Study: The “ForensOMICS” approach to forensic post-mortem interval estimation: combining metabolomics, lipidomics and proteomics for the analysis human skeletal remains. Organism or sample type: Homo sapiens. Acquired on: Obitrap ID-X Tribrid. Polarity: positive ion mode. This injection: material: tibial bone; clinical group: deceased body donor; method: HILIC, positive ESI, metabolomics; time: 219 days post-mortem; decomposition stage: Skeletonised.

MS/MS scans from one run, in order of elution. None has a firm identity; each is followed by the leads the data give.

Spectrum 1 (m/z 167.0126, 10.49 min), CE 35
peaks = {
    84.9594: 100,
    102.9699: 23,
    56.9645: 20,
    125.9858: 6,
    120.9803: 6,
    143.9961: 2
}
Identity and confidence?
Likely inorganic or metal-containing ion. The spectrum may be mixed.

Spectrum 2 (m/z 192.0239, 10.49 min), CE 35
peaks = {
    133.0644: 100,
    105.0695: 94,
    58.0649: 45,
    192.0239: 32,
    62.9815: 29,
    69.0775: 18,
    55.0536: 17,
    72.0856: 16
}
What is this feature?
Unassigned. The spectrum may be mixed.

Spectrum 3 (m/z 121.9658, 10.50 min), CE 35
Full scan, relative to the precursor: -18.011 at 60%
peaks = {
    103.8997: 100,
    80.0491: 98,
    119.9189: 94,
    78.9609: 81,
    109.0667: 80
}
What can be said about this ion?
Likely inorganic or metal-containing ion.

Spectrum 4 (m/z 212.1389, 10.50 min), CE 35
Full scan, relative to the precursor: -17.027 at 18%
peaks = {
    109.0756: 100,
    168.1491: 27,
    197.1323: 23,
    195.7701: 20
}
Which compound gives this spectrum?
Likely formula C10H17N3O2 ([M+H]+, ion C10H18N3O2+).
Peak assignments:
  109.0756 = C6H9N2+
  168.1491 = C9H18N3+ (loss of CO2)

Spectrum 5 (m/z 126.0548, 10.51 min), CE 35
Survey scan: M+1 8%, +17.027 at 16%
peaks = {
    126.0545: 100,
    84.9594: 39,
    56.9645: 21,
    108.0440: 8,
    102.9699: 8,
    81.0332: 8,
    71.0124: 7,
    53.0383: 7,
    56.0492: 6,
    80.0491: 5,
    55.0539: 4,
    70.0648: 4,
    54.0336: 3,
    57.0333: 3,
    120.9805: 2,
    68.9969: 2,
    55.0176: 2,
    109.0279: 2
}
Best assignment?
Likely formula C6H7NO2 ([M+H]+, ion C6H8NO2+).

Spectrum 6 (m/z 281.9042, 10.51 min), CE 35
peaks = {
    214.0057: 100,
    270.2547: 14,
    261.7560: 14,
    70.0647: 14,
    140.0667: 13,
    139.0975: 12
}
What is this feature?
Unknown. The spectrum may be mixed.

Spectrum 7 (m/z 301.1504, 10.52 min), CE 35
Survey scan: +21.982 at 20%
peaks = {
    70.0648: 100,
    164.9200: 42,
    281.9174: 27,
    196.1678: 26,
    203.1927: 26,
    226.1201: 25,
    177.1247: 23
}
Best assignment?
Tentatively Gln-Gly-Pro, NC(=O)CCC(N)C(=O)NCC(=O)N1CCCC1C(=O)O or a related isomer (C12H20N4O5, [M+H]+). Likely class: Polypeptides. This scan alone may not settle the call.
Peak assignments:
  70.0648 = C4H8N+
  177.1247 = C10H15N3+•
Possible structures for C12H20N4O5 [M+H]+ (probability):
  Gln-Gly-Pro, NC(=O)CCC(N)C(=O)NCC(=O)N1CCCC1C(=O)O, p=0.61
  something else, p=0.39

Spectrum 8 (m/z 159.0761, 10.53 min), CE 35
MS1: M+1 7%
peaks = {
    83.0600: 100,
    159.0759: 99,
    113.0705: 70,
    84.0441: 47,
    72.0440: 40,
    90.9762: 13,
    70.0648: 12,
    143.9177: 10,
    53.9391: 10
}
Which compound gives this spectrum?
Likely 5-hydroxyectoine, CC1=NC(C(=O)O)C(O)CN1 (C6H10N2O3, [M+H]+). Likely class: Carboxylic acids and derivatives.
Peak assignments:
  70.0648 = C4H8N+ (loss of C2H3NO3)
  72.0440 = C3H6NO+ (loss of C3H5NO2)
  83.0600 = C4H7N2+ (loss of C2H4O3)
  84.0441 = C4H6NO+ (loss of C2H5NO2)
  113.0705 = C5H9N2O+ (loss of CH2O2)
  159.0759 = C6H11N2O3+ precursor
Possible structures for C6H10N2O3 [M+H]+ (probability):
  5-hydroxyectoine, CC1=NC(C(=O)O)C(O)CN1, p=0.90
  something else, p=0.10

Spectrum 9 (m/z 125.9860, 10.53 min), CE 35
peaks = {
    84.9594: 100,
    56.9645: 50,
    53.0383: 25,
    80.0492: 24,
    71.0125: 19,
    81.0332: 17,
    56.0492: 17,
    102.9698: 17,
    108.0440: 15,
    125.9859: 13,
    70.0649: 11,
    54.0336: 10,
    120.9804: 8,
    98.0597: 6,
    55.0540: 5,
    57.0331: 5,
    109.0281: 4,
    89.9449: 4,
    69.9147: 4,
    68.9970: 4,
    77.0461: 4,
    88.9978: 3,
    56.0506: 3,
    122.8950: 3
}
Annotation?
No annotation. The spectrum may be mixed.

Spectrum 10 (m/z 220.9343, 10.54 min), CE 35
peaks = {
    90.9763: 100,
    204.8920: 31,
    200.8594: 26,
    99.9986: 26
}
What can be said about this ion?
Likely inorganic or metal-containing ion.

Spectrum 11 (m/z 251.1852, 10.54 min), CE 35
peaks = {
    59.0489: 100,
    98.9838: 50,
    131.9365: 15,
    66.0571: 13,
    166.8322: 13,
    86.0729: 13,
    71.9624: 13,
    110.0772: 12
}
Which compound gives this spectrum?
Ion formula C12H27O5+; adduct and structure open. This scan alone may not settle the call. Much of the strong signal is not assigned to this ion.

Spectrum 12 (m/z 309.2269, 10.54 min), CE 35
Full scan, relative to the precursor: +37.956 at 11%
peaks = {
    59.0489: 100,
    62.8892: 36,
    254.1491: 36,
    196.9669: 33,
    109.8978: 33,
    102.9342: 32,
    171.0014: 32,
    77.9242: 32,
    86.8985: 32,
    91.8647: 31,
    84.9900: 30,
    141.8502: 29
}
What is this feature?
[M+H]+ of C15H32O6; best candidate, uncertain: PPG (5), CC(O)COC(C)COC(C)COC(C)COC(C)CO. Much of the strong signal is not assigned to this ion.

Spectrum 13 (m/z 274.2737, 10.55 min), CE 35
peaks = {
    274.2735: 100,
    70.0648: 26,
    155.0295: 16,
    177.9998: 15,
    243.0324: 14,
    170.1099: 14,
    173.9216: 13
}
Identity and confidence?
Best ion formula, uncertain: C16H36NO2+.

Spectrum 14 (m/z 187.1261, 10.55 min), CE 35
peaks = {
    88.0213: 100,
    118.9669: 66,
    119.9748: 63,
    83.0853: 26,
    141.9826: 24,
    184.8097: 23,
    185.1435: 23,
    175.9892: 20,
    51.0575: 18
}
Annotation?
Ion formula C9H19N2S+; adduct and structure open. This scan alone may not settle the call. Much of the strong signal is not assigned to this ion.

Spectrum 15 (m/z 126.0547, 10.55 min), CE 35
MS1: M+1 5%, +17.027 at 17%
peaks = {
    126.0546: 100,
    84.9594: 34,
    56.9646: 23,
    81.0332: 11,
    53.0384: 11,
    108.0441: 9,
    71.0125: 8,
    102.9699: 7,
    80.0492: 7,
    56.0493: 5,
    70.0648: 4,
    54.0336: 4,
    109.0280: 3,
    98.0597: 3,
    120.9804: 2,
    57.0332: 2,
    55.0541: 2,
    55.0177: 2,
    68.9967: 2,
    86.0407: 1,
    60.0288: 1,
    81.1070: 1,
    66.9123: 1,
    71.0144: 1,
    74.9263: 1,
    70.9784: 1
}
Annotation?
Likely formula C6H7NO2 ([M+H]+, ion C6H8NO2+).

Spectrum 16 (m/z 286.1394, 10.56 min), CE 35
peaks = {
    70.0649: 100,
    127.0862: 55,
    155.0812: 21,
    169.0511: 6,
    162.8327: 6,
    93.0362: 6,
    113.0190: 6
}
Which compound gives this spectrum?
Likely Glycyl-prolyl-hydroxyproline, NCC(=O)N1CCCC1C(=O)N1CC(O)CC1C(=O)O or a close isomer (C12H19N3O5, [M+H]+). Likely class: Carboxylic acids and derivatives.
Peak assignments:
  70.0649 = C4H8N+
  127.0862 = C6H11N2O+
  155.0812 = C7H11N2O2+
Possible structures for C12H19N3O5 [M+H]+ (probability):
  Glycyl-prolyl-hydroxyproline, NCC(=O)N1CCCC1C(=O)N1CC(O)CC1C(=O)O, p=0.76
  Gly-Pro-Hyp, NCC(=O)N1CCCC1C(=O)N1CCC(O)C1C(=O)O, p=0.03
  something else, p=0.21

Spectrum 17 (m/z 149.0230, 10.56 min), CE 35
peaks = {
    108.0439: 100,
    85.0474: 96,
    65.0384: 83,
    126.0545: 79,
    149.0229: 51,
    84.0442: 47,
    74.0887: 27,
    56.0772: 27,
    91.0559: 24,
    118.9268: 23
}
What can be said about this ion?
Best ion formula, uncertain: C8H5O3+. Much of the strong signal is not assigned to this ion. The spectrum may be mixed.

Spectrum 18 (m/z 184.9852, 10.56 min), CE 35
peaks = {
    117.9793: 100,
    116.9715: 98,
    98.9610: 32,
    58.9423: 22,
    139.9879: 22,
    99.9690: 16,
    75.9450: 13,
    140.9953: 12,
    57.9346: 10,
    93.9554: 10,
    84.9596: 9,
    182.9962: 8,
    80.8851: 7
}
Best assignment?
Likely inorganic or metal-containing ion.

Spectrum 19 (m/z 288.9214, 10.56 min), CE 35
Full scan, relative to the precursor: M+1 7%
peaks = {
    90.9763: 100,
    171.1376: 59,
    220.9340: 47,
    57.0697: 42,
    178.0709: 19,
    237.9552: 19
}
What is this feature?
Unknown.
